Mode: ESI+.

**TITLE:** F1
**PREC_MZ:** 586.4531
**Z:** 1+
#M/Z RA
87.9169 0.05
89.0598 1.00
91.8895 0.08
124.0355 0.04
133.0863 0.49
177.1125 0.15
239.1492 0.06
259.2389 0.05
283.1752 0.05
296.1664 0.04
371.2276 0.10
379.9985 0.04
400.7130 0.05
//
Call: C29H64NO10+; most likely C29H60O10 as [M+NH4]+. No structure assigned. Confidence 0.81. Retention 279 s.

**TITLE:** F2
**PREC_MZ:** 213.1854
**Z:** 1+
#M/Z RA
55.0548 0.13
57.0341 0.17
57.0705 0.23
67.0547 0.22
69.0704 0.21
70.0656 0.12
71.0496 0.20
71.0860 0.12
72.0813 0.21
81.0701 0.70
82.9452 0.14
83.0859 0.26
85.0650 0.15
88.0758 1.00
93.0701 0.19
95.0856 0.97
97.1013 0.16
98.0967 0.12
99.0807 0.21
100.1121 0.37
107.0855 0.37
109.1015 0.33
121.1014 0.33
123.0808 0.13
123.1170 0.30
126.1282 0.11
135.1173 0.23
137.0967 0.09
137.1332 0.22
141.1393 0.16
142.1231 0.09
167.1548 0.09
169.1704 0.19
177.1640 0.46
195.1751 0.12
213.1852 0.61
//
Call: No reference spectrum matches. No formula scored well. Neutral losses: H2O to 195.1751, 2 H2O to 177.1640. Fragments with one fitting formula: 109.1015 C8H13+, 95.0856 C7H11+, 81.0701 C6H9+. Retention 282 s.

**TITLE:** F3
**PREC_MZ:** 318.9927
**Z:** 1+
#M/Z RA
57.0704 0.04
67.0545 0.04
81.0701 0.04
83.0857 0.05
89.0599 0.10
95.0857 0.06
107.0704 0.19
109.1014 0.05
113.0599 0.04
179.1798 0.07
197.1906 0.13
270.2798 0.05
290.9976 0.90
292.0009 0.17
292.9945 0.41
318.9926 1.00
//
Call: Tentative composition C16H9Cl2O3+. Another ion of the same compound would help confirm this. Retention 283 s.

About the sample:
Acquired on: Q Exactive
Study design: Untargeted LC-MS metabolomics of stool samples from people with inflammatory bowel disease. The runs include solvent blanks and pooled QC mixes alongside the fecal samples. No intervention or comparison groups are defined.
Run type: blank
Dataset: IBD Stool Samples Metabolomics
Accession: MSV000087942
